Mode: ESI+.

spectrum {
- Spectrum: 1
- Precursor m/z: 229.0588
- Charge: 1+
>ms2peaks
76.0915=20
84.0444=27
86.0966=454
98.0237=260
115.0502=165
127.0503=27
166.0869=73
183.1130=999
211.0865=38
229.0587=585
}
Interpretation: Low-mass fragments fit 115.0502 C4H7N2O2+, 98.0237 C4H4NO2+. It comes off at 6.2 min.

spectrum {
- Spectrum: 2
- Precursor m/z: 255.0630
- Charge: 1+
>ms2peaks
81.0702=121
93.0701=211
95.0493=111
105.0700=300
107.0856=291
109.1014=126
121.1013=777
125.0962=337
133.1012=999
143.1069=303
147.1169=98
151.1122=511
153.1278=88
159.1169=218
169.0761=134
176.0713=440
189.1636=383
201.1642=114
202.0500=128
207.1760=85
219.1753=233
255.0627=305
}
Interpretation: Tentatively Lactone G (AA-DEG), O=C1CCCCC(=O)OCCOCCO1 (C10H16O5, [M+K]+). This ion alone may not settle the call. It comes off at 6.7 min.
Annotated peaks: 255.0627 precursor; 143.1069 C8H15O2+; 125.0962 C8H13O+; 121.1013 C9H13+; 109.1014 C8H13+; 107.0856 C8H11+; 105.0700 C8H9+; 95.0493 C6H7O+; 93.0701 C7H9+; 81.0702 C6H9+

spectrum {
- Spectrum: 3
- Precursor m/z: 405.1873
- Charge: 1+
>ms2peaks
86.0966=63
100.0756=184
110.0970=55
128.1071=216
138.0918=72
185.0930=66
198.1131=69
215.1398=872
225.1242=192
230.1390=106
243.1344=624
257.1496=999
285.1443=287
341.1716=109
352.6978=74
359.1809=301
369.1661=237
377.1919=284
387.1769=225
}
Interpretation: C17H29N2O9+; most likely C17H28N2O9 as [M+H]+. No structure assigned. It comes off at 5.9 min.
Annotated peaks: 387.1769 C17H27N2O8+ (loss of H2O); 377.1919 C16H29N2O8+ (loss of CO); 369.1661 C17H25N2O7+ (loss of 2 H2O); 359.1809 C16H27N2O7+ (loss of CH2O2); 341.1716 C16H25N2O6+ (loss of CH2O2 + H2O); 285.1443 C13H21N2O5+; 257.1496 C12H21N2O4+; 243.1344 C11H19N2O4+; 230.1390 C11H20NO4+; 225.1242 C11H17N2O3+; 215.1398 C10H19N2O3+; 198.1131 C10H16NO3+; 185.0930 C8H13N2O3+; 138.0918 C8H12NO+; 128.1071 C7H14NO+; 110.0970 C7H12N+; 100.0756 C5H10NO+; 86.0966 C5H12N+

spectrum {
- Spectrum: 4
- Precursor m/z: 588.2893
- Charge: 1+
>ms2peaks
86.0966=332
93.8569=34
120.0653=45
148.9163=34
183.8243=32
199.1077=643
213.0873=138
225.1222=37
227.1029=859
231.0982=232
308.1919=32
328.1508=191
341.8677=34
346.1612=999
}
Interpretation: [M+H]+ of C25H41N5O11; a weak lead is CC(C)CC(N)C(=O)N1CCCC1C(=O)NC(CCC(=O)O)C(=O)NC(C(=O)NC(CCC(=O)O)C(=O)O)C(C)O or something close to it. Class: Polypeptides. It comes off at 6.3 min.
Annotated peaks: 346.1612 C14H24N3O7+; 328.1508 C14H22N3O6+; 231.0982 C9H15N2O5+; 227.1029 C10H15N2O4+; 213.0873 C9H13N2O4+; 199.1077 C9H15N2O3+; 120.0653 C4H10NO3+; 86.0966 C5H12N+

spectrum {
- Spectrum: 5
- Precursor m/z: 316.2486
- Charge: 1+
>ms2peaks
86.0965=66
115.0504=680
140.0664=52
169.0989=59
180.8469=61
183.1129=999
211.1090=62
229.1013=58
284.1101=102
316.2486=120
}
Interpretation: Low-mass fragments fit 115.0504 C4H7N2O2+, 86.0965 C5H12N+. It comes off at 6.6 min.

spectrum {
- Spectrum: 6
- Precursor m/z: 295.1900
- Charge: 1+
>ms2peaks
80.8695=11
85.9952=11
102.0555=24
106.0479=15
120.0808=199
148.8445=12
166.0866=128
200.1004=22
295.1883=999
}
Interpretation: Low-mass fragments fit 120.0808 C8H10N+, 102.0555 C4H8NO2+. Often a marker: 120.0808 (phenylalanine immonium); isomers are possible. It comes off at 6.0 min.

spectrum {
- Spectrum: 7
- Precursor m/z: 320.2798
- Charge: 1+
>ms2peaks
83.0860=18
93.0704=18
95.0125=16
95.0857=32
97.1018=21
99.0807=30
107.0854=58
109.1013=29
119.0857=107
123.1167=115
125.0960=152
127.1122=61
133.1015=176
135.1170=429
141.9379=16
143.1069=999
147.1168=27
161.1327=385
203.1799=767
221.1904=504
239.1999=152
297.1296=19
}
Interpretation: C17H38NO4+; most likely C17H34O4 as [M+NH4]+. No structure assigned. It comes off at 6.5 min.
Annotated peaks: 239.1999 C15H27O2+ (loss of C2H11NO2); 221.1904 C15H25O+ (loss of C2H13NO3); 203.1799 C15H23+; 161.1327 C12H17+; 143.1069 C8H15O2+; 135.1170 C10H15+; 133.1015 C10H13+; 127.1122 C8H15O+; 125.0960 C8H13O+; 123.1167 C9H15+; 119.0857 C9H11+; 107.0854 C8H11+

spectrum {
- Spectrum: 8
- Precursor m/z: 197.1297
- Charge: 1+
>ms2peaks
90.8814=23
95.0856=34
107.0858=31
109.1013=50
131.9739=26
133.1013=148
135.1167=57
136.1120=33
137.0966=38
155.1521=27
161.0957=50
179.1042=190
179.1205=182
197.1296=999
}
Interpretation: Best ion formula, uncertain: C10H17N2O2+. This scan alone may not settle the call. It comes off at 6.8 min.

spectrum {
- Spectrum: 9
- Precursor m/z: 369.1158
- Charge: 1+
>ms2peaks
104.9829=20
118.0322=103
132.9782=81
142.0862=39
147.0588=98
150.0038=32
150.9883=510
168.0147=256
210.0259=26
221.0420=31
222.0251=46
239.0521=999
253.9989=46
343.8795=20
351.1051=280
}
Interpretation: Mass differences fit H2O to 351.1051. Formula candidates: C13H25N2O6S2+, score 0.32. It comes off at 6.1 min.

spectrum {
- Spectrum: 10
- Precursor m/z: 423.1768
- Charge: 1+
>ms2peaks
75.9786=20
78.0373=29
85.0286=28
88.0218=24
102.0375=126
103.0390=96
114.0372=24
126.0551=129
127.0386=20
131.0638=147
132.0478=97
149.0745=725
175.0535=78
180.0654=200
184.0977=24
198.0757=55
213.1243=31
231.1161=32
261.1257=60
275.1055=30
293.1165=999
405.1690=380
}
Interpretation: Low-mass fragments fit 126.0551 C6H8NO2+, 103.0390 C4H7O3+. It comes off at 6.1 min.

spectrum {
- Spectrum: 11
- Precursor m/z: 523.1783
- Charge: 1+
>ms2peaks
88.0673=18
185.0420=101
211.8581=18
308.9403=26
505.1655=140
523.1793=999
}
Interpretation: Unassigned. It comes off at 6.5 min.

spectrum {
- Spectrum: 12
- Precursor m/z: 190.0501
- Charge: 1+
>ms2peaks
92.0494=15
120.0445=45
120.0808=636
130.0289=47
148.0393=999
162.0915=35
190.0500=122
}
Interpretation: [M+H]+ of C10H7NO3; a weak lead is 1-Acetylisatin, CC(=O)N1C(=O)C(=O)c2ccccc21 or something close to it. It comes off at 6.5 min.
Candidates for C10H7NO3 [M+H]+, with the chance of each: 1-Acetylisatin, CC(=O)N1C(=O)C(=O)c2ccccc21 0.39; (2-oxoindol-3-yl) acetate, CC(=O)OC1=c2ccccc2=NC1=O 0.05; other 0.56
Annotated peaks: 190.0500 precursor; 148.0393 C8H6NO2+ (loss of C2H2O); 120.0445 C7H6NO+ (loss of C3H2O2)

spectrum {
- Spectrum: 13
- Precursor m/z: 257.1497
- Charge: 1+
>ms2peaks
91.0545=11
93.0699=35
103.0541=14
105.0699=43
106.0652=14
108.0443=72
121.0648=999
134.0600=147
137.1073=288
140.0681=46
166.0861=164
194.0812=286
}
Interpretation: Best ion formula, uncertain: C12H21N2O4+. This spectrum alone may not be enough to confirm it. It comes off at 5.9 min.
Annotated peaks: 194.0812 C10H12NO3+ (loss of C2H9NO); 166.0861 C9H12NO2+ (loss of C3H9NO2); 137.1073 C8H13N2+; 134.0600 C8H8NO+; 121.0648 C8H9O+; 108.0443 C6H6NO+; 105.0699 C8H9+

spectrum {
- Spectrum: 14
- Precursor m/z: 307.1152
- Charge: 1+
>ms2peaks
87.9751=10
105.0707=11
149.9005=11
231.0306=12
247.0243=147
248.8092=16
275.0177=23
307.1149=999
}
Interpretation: The ion is C14H20NaO6+. This ion alone may not settle the call. It comes off at 6.4 min.

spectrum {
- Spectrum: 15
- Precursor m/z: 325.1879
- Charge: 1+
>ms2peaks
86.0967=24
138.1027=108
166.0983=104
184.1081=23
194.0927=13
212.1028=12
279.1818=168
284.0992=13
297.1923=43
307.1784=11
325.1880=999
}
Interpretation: C15H25N4O4+; most likely C15H24N4O4 as [M+H]+. No structure assigned. Class: Carboxylic acids and derivatives. It comes off at 6.4 min.
Annotated peaks: 325.1880 precursor; 297.1923 C14H25N4O3+ (loss of CO); 279.1818 C14H23N4O2+ (loss of CH2O2); 212.1028 C9H14N3O3+; 194.0927 C9H12N3O2+; 184.1081 C8H14N3O2+; 166.0983 C8H12N3O+; 138.1027 C7H12N3+; 86.0967 C5H12N+

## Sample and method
Organism: Fusarium culmorum
Instrument: Q-Exactive
Preparation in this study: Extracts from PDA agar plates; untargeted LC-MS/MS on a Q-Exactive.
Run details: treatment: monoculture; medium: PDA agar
Data set: Fusarium - Serratia Interaction
Repository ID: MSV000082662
